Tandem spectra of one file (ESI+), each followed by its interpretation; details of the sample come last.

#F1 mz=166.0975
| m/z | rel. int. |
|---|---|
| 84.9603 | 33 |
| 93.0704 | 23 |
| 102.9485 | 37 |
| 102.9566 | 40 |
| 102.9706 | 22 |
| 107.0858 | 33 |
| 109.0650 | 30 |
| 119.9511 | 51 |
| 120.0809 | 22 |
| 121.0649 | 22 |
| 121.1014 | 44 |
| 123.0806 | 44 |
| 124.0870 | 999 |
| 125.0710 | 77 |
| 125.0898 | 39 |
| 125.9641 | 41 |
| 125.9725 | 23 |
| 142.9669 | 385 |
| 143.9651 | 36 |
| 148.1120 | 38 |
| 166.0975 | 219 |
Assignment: C8H12N3O+; most likely C8H11N3O as [M+H]+. No structure assigned. Retention time: 14.7 min.
Structure candidates for C8H11N3O [M+H]+, most likely first: 8% N-(2,5-dimethylpyrimidin-4-yl)acetamide, CC(=O)Nc1nc(C)ncc1C (in silico); 4% N-(4,6-dimethylpyrimidin-2-yl)acetamide, CC(=O)Nc1nc(C)cc(C)n1; 88% none of these
Peak formulas, by exact mass: 124.0870: C6H10N3+ (loss of C2H2O); 125.0710: C6H9N2O+ (loss of C2H3N); 166.0975: C8H12N3O+ precursor

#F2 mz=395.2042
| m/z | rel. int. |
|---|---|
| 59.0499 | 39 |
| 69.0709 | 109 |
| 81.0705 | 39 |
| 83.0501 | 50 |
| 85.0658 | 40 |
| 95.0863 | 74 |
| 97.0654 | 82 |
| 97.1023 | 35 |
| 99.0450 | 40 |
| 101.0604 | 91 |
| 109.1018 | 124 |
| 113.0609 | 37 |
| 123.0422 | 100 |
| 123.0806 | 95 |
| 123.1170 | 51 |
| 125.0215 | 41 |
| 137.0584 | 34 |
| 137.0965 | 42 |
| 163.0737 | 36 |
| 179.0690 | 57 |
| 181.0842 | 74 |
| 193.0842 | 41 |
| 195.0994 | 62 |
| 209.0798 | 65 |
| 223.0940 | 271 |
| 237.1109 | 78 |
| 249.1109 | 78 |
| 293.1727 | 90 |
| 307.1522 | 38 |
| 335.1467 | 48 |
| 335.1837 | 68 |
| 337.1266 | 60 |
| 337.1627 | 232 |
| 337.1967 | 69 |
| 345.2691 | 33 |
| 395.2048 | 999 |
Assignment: Ion formula probably C19H32NaO7+. Retention time: 14.8 min.
Structure candidates for C19H32O7 [M+Na]+, most likely first: 20% Myriaporone 3, CC=CC(C)C1OC1(C)C(O)C(CO)C(=O)C1COC(O)(CC)CC1O; 80% none of these
Peak formulas, by exact mass: 59.0499: C3H7O+; 69.0709: C5H9+; 81.0705: C6H9+; 83.0501: C5H7O+; 85.0658: C5H9O+; 95.0863: C7H11+; 97.0654: C6H9O+; 97.1023: C7H13+; 99.0450: C5H7O2+; 101.0604: C5H9O2+; 109.1018: C8H13+; 113.0609: C6H9O2+; 123.0422: C5H8NaO2+; 125.0215: C4H6NaO3+; 137.0584: C6H10NaO2+; 163.0737: C8H12NaO2+; 179.0690: C8H12NaO3+; 181.0842: C8H14NaO3+; 193.0842: C9H14NaO3+; 195.0994: C9H16NaO3+; 209.0798: C9H14NaO4+; 223.0940: C10H16NaO4+; 237.1109: C11H18NaO4+; 249.1109: C12H18NaO4+; 293.1727: C15H26NaO4+; 307.1522: C15H24NaO5+ (loss of C4H8O2); 335.1467: C16H24NaO6+ (loss of C3H8O); 335.1837: C17H28NaO5+ (loss of C2H4O2); 337.1266: C15H22NaO7+ (loss of C4H10); 337.1627: C16H26NaO6+ (loss of C3H6O); 395.2048: C19H32NaO7+ precursor

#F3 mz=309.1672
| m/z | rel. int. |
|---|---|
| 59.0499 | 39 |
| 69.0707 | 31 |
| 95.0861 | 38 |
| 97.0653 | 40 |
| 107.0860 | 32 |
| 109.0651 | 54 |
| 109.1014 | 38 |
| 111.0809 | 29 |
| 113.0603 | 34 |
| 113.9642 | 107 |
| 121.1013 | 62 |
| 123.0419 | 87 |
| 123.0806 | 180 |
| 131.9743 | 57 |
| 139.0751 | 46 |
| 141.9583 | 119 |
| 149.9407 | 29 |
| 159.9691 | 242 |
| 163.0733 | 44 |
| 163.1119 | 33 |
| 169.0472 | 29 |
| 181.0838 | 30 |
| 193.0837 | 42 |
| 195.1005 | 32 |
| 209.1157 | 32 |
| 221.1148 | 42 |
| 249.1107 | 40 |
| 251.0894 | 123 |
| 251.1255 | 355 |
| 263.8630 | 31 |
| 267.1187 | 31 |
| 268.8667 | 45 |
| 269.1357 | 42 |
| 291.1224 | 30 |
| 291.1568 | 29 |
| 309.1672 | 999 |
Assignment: Ion formula probably C15H26NaO5+. Retention time: 14.8 min.
Peak formulas, by exact mass: 59.0499: C3H7O+; 69.0707: C5H9+; 95.0861: C7H11+; 97.0653: C6H9O+; 107.0860: C8H11+; 109.0651: C7H9O+; 109.1014: C8H13+; 111.0809: C7H11O+; 113.0603: C6H9O2+; 123.0419: C5H8NaO2+; 139.0751: C8H11O2+; 163.0733: C8H12NaO2+; 163.1119: C11H15O+; 169.0472: C6H10NaO4+; 181.0838: C8H14NaO3+; 193.0837: C9H14NaO3+; 195.1005: C9H16NaO3+; 209.1157: C10H18NaO3+; 221.1148: C11H18NaO3+ (loss of C4H8O2); 249.1107: C12H18NaO4+ (loss of C3H8O); 251.0894: C11H16NaO5+ (loss of C4H10); 251.1255: C12H20NaO4+ (loss of C3H6O); 269.1357: C12H22NaO5+ (loss of C3H4); 291.1568: C15H24NaO4+ (loss of H2O); 309.1672: C15H26NaO5+ precursor

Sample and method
Source given for the study: environmental samples
Method: laboratory 12
Material: algae extract
Extract: PPL solid-phase extraction
Title: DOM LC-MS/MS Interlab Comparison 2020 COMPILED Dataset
